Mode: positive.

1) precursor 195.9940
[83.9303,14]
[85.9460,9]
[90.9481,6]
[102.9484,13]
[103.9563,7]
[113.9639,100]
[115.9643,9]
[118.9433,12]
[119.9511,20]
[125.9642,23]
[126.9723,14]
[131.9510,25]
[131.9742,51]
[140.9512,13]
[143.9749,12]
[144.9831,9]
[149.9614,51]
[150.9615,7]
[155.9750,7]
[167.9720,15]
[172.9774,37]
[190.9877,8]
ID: Reads as inorganic or metal-containing ion. Observed at 467 s.

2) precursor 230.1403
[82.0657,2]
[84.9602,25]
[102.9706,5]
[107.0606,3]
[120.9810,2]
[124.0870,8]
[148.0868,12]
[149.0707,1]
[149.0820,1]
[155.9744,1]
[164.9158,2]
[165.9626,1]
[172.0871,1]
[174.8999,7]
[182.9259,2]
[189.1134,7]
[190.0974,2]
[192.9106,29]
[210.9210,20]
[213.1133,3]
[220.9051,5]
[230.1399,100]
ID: Ion formula probably C12H16N5+. Observed at 469 s.

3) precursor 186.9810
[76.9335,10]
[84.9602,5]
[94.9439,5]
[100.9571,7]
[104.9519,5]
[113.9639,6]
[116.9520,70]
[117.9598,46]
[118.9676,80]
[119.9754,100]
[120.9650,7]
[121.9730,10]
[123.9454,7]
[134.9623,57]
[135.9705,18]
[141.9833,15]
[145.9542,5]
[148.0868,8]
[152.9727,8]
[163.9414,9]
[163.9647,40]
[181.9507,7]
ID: Reads as inorganic or metal-containing ion. Observed at 469 s.

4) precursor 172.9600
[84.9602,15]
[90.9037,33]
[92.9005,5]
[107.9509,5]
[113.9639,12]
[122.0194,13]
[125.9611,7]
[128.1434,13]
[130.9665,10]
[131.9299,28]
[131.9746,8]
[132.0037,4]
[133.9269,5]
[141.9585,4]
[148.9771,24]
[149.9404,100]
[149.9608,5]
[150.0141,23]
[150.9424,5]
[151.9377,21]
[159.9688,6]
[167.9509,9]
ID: Reads as inorganic or metal-containing ion. Observed at 469 s.

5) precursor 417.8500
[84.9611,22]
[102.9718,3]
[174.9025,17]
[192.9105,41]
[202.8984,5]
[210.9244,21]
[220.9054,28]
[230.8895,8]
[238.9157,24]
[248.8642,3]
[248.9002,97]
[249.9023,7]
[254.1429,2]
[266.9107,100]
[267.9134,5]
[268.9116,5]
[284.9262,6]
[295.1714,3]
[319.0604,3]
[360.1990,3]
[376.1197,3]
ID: Reads as inorganic or metal-containing ion. Observed at 469 s.

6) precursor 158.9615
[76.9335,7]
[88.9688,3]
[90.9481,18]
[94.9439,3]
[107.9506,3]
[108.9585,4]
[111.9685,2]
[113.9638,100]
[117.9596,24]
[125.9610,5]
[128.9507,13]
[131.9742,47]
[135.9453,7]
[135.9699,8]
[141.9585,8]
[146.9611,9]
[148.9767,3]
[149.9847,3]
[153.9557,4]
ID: Reads as inorganic or metal-containing ion. Observed at 469 s.

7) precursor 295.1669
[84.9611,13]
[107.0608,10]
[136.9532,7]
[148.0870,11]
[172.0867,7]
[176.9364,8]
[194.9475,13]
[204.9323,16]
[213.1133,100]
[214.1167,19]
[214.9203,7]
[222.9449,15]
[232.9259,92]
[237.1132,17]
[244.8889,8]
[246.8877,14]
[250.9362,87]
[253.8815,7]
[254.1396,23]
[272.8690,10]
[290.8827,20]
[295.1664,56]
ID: Small ions: 172.0867 C10H10N3+, 148.0870 C8H10N3+, 107.0608 C6H7N2+. Observed at 470 s.

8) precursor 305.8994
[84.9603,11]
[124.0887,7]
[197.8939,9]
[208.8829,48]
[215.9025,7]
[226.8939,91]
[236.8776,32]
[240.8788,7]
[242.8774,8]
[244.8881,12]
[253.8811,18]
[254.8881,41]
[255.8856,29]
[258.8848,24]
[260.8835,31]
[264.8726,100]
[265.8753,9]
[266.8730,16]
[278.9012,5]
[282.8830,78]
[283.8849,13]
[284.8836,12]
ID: Reads as inorganic or metal-containing ion. Observed at 470 s.

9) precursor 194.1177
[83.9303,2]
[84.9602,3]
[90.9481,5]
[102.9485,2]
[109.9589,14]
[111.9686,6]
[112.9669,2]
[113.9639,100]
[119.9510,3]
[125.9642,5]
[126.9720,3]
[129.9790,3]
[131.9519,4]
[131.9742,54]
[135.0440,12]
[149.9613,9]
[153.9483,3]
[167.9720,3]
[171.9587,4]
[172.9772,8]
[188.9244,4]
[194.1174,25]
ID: Ion formula probably C11H16NO2+. Some main peaks are unassigned, so the spectrum may be mixed. Observed at 471 s.

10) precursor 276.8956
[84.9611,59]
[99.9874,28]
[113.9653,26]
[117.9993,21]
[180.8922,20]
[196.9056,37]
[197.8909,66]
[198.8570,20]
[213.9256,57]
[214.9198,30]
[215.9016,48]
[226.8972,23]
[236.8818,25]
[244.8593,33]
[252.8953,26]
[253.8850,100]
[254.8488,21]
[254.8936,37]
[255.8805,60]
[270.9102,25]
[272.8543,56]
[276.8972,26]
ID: Reads as inorganic or metal-containing ion. Observed at 471 s.

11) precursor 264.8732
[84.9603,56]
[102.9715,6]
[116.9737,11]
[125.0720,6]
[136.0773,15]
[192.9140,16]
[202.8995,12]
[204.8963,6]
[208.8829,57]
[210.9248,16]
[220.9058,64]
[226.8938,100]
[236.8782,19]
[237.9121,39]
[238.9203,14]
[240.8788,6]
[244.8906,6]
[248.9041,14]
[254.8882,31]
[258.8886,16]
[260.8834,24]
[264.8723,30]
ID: Reads as inorganic or metal-containing ion. Observed at 471 s.

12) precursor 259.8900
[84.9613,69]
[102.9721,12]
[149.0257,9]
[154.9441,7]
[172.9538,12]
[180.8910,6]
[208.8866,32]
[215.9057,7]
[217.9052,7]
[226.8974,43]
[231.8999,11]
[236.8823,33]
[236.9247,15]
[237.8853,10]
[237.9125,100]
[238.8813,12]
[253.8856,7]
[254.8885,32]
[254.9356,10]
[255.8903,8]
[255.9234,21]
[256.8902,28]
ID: Reads as inorganic or metal-containing ion. Observed at 471 s.

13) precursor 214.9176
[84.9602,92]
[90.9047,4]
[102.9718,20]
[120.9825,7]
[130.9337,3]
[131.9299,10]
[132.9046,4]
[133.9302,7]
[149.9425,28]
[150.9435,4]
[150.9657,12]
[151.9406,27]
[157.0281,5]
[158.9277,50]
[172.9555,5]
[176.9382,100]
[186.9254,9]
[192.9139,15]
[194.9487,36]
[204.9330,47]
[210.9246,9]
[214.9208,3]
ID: Reads as inorganic or metal-containing ion. Observed at 472 s.

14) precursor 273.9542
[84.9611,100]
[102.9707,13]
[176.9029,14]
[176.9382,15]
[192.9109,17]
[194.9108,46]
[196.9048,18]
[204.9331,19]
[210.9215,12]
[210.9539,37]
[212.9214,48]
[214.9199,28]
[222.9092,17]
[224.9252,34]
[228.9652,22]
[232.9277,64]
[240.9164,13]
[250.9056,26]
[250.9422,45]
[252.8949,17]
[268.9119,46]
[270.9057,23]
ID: Reads as inorganic or metal-containing ion. Observed at 472 s.

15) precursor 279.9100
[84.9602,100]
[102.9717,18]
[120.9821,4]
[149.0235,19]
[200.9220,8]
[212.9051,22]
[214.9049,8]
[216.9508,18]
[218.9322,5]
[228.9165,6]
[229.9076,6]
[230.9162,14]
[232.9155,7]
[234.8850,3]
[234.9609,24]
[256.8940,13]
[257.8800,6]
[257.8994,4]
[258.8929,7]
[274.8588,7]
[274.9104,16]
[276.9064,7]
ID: Reads as inorganic or metal-containing ion. Observed at 473 s.

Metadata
Sample origin: Homo sapiens
Acquired on: Q Exactive
Preparation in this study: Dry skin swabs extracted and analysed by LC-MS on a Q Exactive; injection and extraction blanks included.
Clinical group: pre rupture
Time: 4 days since placement
Material: skin swab, left hip (dry swab)
Data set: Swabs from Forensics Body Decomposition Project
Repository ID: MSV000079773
